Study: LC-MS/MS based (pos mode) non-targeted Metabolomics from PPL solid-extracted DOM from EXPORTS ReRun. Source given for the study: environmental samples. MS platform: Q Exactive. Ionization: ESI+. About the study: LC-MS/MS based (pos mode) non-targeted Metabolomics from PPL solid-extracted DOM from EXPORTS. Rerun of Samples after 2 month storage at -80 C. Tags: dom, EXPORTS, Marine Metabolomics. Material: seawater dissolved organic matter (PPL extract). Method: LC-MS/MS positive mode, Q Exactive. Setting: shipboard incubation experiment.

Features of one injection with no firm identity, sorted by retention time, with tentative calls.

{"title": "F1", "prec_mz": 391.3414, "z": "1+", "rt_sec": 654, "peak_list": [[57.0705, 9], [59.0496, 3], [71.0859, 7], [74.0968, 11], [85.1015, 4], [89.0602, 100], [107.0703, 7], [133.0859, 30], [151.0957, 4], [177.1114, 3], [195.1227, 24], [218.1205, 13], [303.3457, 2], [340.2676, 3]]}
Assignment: Likely 2-[2-[2-(2-tetradecoxyethoxy)ethoxy]ethoxy]ethanol, CCCCCCCCCCCCCCOCCOCCOCCOCCO or a close isomer (C22H46O5, [M+H]+). Class: Organooxygen compounds.
Possible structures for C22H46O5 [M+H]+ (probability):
- 2-[2-[2-(2-tetradecoxyethoxy)ethoxy]ethoxy]ethanol, CCCCCCCCCCCCCCOCCOCCOCCOCCO: 70%
- other: 30%
Annotated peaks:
- 195.1227 = C8H19O5+ (loss of C14H28)
- 107.0703 = C4H11O3+
- 71.0859 = C5H11+
- 57.0705 = C4H9+

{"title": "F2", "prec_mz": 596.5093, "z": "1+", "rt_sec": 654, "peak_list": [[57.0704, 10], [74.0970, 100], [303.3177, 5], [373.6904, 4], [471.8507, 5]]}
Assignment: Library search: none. No formula scored well. Small ions: 74.0970 C4H12N+, 57.0704 C4H9+.

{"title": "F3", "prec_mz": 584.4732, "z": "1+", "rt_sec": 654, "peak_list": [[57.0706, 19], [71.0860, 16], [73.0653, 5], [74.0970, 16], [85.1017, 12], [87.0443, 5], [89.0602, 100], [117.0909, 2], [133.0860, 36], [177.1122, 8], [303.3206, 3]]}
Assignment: Tentatively CCCCCCCCCCCCCCOCCOCCOCCOCCOCCOCCOCCOCCO or a related isomer (C30H62O9, [M+NH4]+). Class: Organooxygen compounds.
Possible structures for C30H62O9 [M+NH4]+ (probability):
- CCCCCCCCCCCCCCOCCOCCOCCOCCOCCOCCOCCOCCO: 60%
- other: 40%
Annotated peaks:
- 177.1122 = C8H17O4+
- 133.0860 = C6H13O3+
- 89.0602 = C4H9O2+
- 87.0443 = C4H7O2+
- 85.1017 = C6H13+
- 73.0653 = C4H9O+
- 71.0860 = C5H11+
- 57.0706 = C4H9+

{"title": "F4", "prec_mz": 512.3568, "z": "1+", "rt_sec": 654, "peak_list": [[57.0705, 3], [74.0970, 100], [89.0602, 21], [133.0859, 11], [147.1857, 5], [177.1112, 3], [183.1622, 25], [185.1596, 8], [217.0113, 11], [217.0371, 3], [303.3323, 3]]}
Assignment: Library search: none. Candidate ion formulas, none certain: C28H50NO7+, score 0.10. Small ions: 133.0859 C6H13O3+, 89.0602 C4H9O2+, 74.0970 C4H12N+.

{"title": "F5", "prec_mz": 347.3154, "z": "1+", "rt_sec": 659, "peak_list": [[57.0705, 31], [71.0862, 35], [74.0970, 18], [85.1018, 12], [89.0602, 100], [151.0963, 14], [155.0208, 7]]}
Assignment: Tentatively 2-[2-(2-tetradecoxyethoxy)ethoxy]ethanol, CCCCCCCCCCCCCCOCCOCCOCCO or a related isomer (C20H42O4, [M+H]+). Class: Organooxygen compounds.
Possible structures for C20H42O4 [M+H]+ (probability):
- 2-[2-(2-tetradecoxyethoxy)ethoxy]ethanol, CCCCCCCCCCCCCCOCCOCCOCCO: 70%
- other: 30%
Annotated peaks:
- 151.0963 = C6H15O4+ (loss of C14H28)
- 85.1018 = C6H13+
- 71.0862 = C5H11+
- 57.0705 = C4H9+

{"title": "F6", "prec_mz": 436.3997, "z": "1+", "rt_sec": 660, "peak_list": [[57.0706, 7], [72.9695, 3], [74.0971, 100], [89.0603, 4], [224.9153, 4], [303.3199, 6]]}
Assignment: Best ion formula, uncertain: C24H54NO5+. Class: Organooxygen compounds.
Annotated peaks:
- 57.0706 = C4H9+

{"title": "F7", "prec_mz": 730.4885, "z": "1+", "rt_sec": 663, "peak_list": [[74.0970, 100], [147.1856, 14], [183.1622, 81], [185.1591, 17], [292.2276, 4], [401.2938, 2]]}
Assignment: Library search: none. Candidate ion formulas, none certain: C42H68NO9+, score 0.59. The first would be C42H67NO9 as [M+H]+. Small ions: 74.0970 C4H12N+.

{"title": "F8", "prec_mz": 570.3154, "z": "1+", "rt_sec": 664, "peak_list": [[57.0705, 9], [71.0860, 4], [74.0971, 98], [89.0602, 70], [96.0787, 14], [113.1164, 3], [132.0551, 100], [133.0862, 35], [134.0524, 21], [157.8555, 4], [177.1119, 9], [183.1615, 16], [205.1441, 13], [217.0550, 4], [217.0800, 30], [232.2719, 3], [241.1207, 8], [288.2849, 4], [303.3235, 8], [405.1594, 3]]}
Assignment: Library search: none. No formula scored well. Small ions: 133.0862 C6H13O3+, 89.0602 C4H9O2+, 74.0971 C4H12N+, 57.0705 C4H9+.

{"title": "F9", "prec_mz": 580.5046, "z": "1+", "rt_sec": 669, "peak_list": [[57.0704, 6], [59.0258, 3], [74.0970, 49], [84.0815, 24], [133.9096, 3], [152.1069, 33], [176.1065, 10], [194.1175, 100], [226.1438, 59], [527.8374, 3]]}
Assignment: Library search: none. Candidate ion formulas, none certain: C34H66N3O4+, score 0.61. The first would be C34H65N3O4 as [M+H]+. Assuming C34H66N3O4+: fragment formulas: 226.1438 C12H20NO3+, 194.1175 C11H16NO2+, 176.1065 C11H14NO+, 152.1069 C9H14NO+, 84.0815 C5H10N+, 74.0970 C4H12N+, 57.0704 C4H9+.

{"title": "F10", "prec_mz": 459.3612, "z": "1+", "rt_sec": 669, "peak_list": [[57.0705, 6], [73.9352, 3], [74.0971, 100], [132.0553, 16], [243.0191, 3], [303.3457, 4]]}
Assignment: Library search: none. Candidate ion formulas, none certain: C25H51N2O3S+, score 0.17. Small ions: 74.0971 C4H12N+, 57.0705 C4H9+.

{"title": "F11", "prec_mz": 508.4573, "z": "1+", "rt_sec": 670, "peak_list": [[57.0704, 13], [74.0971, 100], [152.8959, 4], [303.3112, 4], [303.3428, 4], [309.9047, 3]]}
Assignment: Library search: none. No formula scored well. Small ions: 74.0971 C4H12N+, 57.0704 C4H9+.

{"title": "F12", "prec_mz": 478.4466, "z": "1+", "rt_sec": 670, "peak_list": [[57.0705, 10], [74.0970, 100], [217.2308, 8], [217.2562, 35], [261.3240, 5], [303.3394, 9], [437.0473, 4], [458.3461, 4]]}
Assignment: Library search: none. No formula scored well. Small ions: 74.0970 C4H12N+, 57.0705 C4H9+.

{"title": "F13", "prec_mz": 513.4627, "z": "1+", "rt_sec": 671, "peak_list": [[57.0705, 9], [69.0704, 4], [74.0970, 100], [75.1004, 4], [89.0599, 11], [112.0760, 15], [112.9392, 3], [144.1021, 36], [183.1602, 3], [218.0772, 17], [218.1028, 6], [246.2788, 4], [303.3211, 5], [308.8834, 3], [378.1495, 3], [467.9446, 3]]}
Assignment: Best ion formula, uncertain: C30H61N2O4+. This ion alone may not settle the call.
Annotated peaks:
- 144.1021 = C7H14NO2+
- 112.0760 = C6H10NO+
- 74.0970 = C4H12N+
- 69.0704 = C5H9+
- 57.0705 = C4H9+

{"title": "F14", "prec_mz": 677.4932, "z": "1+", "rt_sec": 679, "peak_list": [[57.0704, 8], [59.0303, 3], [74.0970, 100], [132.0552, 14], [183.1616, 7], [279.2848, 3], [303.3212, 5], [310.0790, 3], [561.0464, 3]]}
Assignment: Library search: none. No formula scored well. Small ions: 74.0970 C4H12N+, 57.0704 C4H9+.

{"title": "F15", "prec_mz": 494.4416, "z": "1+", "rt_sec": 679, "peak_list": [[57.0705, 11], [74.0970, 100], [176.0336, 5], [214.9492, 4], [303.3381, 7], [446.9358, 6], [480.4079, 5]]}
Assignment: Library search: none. No formula scored well. Small ions: 74.0970 C4H12N+, 57.0705 C4H9+.

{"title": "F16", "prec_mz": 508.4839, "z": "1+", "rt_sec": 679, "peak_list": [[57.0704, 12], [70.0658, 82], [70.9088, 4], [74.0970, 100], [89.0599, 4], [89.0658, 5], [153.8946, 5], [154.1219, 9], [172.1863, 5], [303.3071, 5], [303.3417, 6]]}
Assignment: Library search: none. No formula scored well. Small ions: 74.0970 C4H12N+, 57.0704 C4H9+.

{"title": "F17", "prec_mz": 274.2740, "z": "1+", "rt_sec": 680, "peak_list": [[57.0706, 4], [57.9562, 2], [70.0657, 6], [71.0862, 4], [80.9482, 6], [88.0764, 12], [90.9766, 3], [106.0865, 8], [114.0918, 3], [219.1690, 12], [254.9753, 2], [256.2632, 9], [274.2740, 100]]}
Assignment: The ion is C16H36NO2+.
Annotated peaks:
- 274.2740 = C16H36NO2+ precursor
- 256.2632 = C16H34NO+ (loss of H2O)
- 114.0918 = C6H12NO+ (loss of C10H24O)
- 106.0865 = C4H12NO2+ (loss of C12H24)
- 88.0764 = C4H10NO+ (loss of C12H26O)
- 71.0862 = C5H11+
- 70.0657 = C4H8N+
- 57.0706 = C4H9+

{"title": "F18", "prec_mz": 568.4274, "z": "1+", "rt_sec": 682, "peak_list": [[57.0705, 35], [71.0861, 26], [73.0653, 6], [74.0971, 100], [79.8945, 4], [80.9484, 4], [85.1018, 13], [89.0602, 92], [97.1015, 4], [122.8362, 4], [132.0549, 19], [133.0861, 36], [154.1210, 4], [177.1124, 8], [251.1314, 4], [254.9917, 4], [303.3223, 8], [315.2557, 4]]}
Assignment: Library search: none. No formula scored well. Small ions: 133.0861 C6H13O3+, 89.0602 C4H9O2+, 85.1018 C6H13+, 74.0971 C4H12N+, 73.0653 C4H9O+, 71.0861 C5H11+.

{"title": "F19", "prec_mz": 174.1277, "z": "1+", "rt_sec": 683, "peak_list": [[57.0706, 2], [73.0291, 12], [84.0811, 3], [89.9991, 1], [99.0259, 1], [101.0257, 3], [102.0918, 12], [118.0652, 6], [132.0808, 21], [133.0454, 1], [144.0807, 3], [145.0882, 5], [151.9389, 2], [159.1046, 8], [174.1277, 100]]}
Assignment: [M+H]+ of C12H15N, probably 2,2,4-Trimethyl-1,2-dihydroquinoline, CC1=CC(C)(C)Nc2ccccc21. Class: Quinolines and derivatives.
Possible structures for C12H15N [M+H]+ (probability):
- 2,2,4-Trimethyl-1,2-dihydroquinoline, CC1=CC(C)(C)Nc2ccccc21: 75%
- other: 25%
Annotated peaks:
- 174.1277 = C12H16N+ precursor
- 159.1046 = C11H13N+•
- 145.0882 = C10H11N+•
- 144.0807 = C10H10N+ (loss of C2H6)
- 132.0808 = C9H10N+ (loss of C3H6)
- 118.0652 = C8H8N+ (loss of C4H8)
- 84.0811 = C5H10N+ (loss of C7H6)
- 57.0706 = C4H9+ (loss of C8H7N)

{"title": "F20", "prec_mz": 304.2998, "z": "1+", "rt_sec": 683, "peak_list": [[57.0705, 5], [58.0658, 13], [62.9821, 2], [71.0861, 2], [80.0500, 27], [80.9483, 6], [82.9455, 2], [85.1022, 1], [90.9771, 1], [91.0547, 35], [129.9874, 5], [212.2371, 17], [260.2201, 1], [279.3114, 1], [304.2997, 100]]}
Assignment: Likely Benzododecinium, CCCCCCCCCCCC[N+](C)(C)Cc1ccccc1 or a close isomer (C21H38N, [M]+).
Possible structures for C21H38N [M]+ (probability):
- Benzododecinium, CCCCCCCCCCCC[N+](C)(C)Cc1ccccc1: 71%
- Cetylpyridinium, CCCCCCCCCCCCCCCC[n+]1ccccc1: 6%
- other: 23%
Annotated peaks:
- 304.2997 = C21H38N+ precursor
- 212.2371 = C14H30N+ (loss of C7H8)
- 91.0547 = C7H7+
- 80.0500 = C5H6N+
- 71.0861 = C5H11+
- 58.0658 = C3H8N+
- 57.0705 = C4H9+

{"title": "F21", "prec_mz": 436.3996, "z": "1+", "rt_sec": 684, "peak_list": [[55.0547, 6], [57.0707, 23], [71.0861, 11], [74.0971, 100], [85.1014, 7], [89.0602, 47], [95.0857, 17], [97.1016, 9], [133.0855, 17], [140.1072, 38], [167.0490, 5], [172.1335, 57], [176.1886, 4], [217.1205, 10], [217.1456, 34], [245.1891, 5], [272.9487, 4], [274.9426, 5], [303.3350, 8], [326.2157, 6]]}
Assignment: Best ion formula, uncertain: C24H54NO5+.
Annotated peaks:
- 172.1335 = C9H18NO2+
- 97.1016 = C7H13+
- 95.0857 = C7H11+
- 85.1014 = C6H13+
- 71.0861 = C5H11+
- 57.0707 = C4H9+
- 55.0547 = C4H7+

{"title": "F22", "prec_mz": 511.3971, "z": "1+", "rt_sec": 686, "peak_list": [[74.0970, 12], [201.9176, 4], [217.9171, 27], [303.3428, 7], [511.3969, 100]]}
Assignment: The ion is C28H56NaO6+. This ion alone may not settle the call.
